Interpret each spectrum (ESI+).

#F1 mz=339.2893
55.055 52 C4H7+
57.070 39 C4H9+
58.074 8
67.054 20 C5H7+
69.070 67 C5H9+
70.073 10
71.086 6 C5H11+
81.070 26 C6H9+
83.086 37 C6H11+
84.089 6
91.055 6 C7H7+
93.070 10 C7H9+
95.086 26 C7H11+
97.065 7 C6H9O+
97.101 11 C7H13+
98.105 9
105.070 8 C8H9+
109.101 8 C8H13+
119.086 12 C9H11+
135.117 7 C10H15+
143.086 12 C11H11+
161.096 61 C11H13O+
163.979 6
164.153 7
265.252 8 C18H33O+ (C3H6O2 lost)
304.309 46
322.319 100
339.290 90 C21H39O3+ (precursor)
Best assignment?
The ion is C21H39O3+. Estimated probability 0.96. Elutes at 18.3 min.

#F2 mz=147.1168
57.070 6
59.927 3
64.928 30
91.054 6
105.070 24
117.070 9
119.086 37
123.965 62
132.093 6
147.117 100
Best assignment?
The ion is C11H15+. Elutes at 18.3 min.

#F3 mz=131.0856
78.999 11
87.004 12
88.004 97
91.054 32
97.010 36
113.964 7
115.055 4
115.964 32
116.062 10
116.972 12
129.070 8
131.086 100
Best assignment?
Tentative composition C10H11+. Some main peaks are unassigned, so the spectrum may be mixed. Elutes at 18.4 min.

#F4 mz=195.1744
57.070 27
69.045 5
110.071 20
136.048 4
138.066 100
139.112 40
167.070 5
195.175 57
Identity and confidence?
Likely formula C13H22O ([M+H]+, ion C13H23O+). Elutes at 18.4 min.

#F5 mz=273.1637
105.070 3 C8H9+
128.062 37 C10H8+•
143.086 56 C11H11+
273.164 100 C21H21+ (precursor)
Annotation?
The ion is C21H21+. A better scan would help confirm this. Estimated probability 0.94. Elutes at 18.4 min.

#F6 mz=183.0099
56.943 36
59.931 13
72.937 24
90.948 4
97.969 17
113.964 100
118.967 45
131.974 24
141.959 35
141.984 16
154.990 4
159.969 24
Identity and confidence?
Likely inorganic or metal-containing ion. Estimated probability 0.80. Elutes at 18.4 min.

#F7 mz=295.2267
53.039 7 C4H5+
55.055 6 C4H7+
67.054 11 C5H7+
69.070 11 C5H9+
79.054 10 C6H7+
81.034 21 C5H5O+
81.070 12 C6H9+
83.049 5 C5H7O+
91.054 5 C7H7+
93.070 6 C7H9+
95.049 9 C6H7O+
105.070 8 C8H9+
151.112 11 C10H15O+
161.133 5 C12H17+
241.195 8 C18H25+ (3 H2O lost)
277.216 100 C18H29O2+ (H2O lost)
What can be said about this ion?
Tentatively the lipid FA 18:3;O (C18H30O3, [M+H]+). Estimated probability 0.54. Elutes at 18.4 min.

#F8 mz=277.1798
53.039 6 C4H5+
57.070 45 C4H9+
79.054 6 C6H7+
81.070 6 C6H9+
85.933 5
119.086 6 C9H11+
145.863 5
179.107 10 C11H15O2+ (C6H10O lost)
204.148 6
211.818 6
235.169 10 C15H23O2+ (C2H2O lost)
237.854 5
277.180 100 C17H25O3+ (precursor)
Which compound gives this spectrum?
Likely formula C17H24O3 ([M+H]+, ion C17H25O3+). Estimated probability 0.81. Elutes at 18.4 min.

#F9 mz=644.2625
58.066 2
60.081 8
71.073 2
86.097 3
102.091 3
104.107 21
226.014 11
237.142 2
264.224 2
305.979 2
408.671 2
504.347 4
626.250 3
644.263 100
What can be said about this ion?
Fragments with one fitting formula: 104.107 C5H14NO+, 102.091 C5H12NO+, 86.097 C5H12N+, 60.081 C3H10N+, 58.066 C3H8N+. Possible markers: 104.107 (choline). Formula: undetermined. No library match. Elutes at 18.5 min.

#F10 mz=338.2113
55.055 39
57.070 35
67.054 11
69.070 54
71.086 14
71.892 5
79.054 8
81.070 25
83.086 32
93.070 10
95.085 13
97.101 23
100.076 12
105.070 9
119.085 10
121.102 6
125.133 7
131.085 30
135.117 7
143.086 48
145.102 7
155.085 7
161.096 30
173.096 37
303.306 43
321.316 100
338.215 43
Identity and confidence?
Fragments with one fitting formula: 173.096 C12H13O+, 145.102 C11H13+, 143.086 C11H11+, 135.117 C10H15+, 131.085 C10H11+, 125.133 C9H17+, 121.102 C9H13+, 119.085 C9H11+, 105.070 C8H9+, 100.076 C5H10NO+, 97.101 C7H13+, 95.085 C7H11+, 93.070 C7H9+, 83.086 C6H11+, 81.070 C6H9+, 79.054 C6H7+, 71.086 C5H11+, 69.070 C5H9+, 67.054 C5H7+, 57.070 C4H9+, 55.055 C4H7+. Formula: undetermined. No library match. Elutes at 18.5 min.

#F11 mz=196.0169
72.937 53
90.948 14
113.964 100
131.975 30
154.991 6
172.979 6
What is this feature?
Likely inorganic or metal-containing ion. Estimated probability 0.80. Elutes at 18.5 min.

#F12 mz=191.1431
119.086 16 C9H11+ (C4H8O lost)
135.117 100 C10H15+ (C3H4O lost)
191.143 31 C13H19O+ (precursor)
What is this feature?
Likely formula C13H18O ([M+H]+, ion C13H19O+). Estimated probability 0.87. Elutes at 18.5 min.

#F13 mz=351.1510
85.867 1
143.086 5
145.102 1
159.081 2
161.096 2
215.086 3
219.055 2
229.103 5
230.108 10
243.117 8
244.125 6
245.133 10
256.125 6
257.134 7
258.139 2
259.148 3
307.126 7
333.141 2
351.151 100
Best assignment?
Neutral losses: H2O to 333.141. Fragments with one fitting formula: 161.096 C11H13O+, 143.086 C11H11+. Formula: undetermined. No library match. Elutes at 18.5 min.

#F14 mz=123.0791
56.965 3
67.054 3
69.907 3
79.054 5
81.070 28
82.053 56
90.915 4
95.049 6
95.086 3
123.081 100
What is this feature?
The ion is C8H11O+. Elutes at 18.6 min.

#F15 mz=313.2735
50.942 2
57.034 3 C3H5O+
57.070 15 C4H9+
67.054 4 C5H7+
71.086 6 C5H11+
95.086 5 C7H11+
109.102 4 C8H13+
136.040 5
233.125 3
313.274 100 C19H37O3+ (precursor)
Which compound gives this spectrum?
Probably MG 16:0, C19H38O4, as [M+H-H2O]+. Estimated probability 0.74. Elutes at 18.7 min.

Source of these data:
Species: Camellia sinensis
Mass spectrometer: Thermo Q-Exactive Focus
Material: dark tea leaves
Factory: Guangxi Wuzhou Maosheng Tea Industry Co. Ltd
Time: 6 years storage
Treatment: Liubao tea
Data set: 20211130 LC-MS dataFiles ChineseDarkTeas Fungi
Tags: Chinese dark teas, fungi
